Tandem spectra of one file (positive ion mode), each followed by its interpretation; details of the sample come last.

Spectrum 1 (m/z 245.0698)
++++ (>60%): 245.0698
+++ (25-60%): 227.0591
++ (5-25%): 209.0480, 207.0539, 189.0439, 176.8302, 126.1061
Likely metal adduct ion. Confidence 0.69. Elutes at 3.2 min.

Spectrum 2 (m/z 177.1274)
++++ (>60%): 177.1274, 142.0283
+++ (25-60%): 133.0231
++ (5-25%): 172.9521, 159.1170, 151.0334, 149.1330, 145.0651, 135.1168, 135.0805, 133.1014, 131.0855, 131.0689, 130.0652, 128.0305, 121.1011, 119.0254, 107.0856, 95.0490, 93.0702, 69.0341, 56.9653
The ion is C12H17O+. Some main peaks are unassigned, so the spectrum may be mixed. Elutes at 3.2 min.

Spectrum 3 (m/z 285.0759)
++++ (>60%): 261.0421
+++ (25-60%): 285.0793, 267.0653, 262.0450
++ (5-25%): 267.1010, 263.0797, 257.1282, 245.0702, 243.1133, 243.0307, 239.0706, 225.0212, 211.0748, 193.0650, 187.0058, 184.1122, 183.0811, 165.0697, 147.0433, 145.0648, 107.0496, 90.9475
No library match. No formula scored well. Precursor loses H2O to 267.0653, CH2O2 to 239.0706, C2H2O3 to 211.0748. Fragments with one fitting formula: 107.0496 C7H7O+. Elutes at 3.2 min.

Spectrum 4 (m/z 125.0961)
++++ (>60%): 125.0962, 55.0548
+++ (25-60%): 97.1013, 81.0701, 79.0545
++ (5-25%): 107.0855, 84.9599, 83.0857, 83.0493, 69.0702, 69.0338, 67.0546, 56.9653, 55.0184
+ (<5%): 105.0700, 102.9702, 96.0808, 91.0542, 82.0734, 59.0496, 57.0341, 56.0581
Likely formula C8H12O ([M+H]+, ion C8H13O+). Confidence 0.79. Elutes at 3.2 min.
Peaks: 55.0184 C3H3O+ loss of C5H10 | 55.0548 C4H7+ loss of C4H6O | 67.0546 C5H7+ loss of C3H6O | 69.0338 C4H5O+ loss of C4H8 | 69.0702 C5H9+ loss of C3H4O | 79.0545 C6H7+ loss of C2H6O | 81.0701 C6H9+ loss of C2H4O | 83.0493 C5H7O+ loss of C3H6 | 83.0857 C6H11+ loss of C2H2O | 97.1013 C7H13+ loss of CO | 107.0855 C8H11+ loss of H2O | 125.0962 C8H13O+ (precursor)

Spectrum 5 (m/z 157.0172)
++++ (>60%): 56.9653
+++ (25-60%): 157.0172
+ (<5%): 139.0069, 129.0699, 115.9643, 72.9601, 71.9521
Likely inorganic or metal-containing ion. Confidence 0.80. Elutes at 3.2 min.

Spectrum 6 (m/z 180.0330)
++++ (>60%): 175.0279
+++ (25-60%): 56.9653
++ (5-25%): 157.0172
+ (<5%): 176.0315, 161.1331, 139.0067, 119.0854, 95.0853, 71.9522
Probably not a sample metabolite as such: calcium adduct ion, CaC7H10NO2+. Confidence 0.60. Elutes at 3.2 min.

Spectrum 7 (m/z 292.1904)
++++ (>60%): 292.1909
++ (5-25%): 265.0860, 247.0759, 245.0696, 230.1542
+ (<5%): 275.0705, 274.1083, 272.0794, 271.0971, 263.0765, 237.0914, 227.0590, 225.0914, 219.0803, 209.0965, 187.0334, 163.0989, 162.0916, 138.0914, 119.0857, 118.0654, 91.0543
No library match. No formula scored well. Fragments with one fitting formula: 138.0914 C8H12NO+, 119.0857 C9H11+, 118.0654 C8H8N+, 91.0543 C7H7+. Elutes at 3.2 min.

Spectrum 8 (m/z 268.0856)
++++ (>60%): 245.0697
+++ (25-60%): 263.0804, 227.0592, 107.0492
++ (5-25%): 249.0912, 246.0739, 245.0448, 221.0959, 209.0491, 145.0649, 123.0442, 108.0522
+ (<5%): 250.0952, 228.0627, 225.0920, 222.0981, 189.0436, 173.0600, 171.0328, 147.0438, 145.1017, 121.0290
Likely metal adduct ion. Confidence 0.62. Elutes at 3.2 min.

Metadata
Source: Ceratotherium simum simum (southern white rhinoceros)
Instrument: Q Exactive
Latitude and longitude as deposited: 32.88 N, 117.23 W
Extract: methanol-water (1:1)
Method: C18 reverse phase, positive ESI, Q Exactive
Setting: zoo
Material: feces
Health: healthy
Sex: female
Dataset: SD Zoo - Rhino fecal samples 2019
Keywords: Rhino, fecal
Accession: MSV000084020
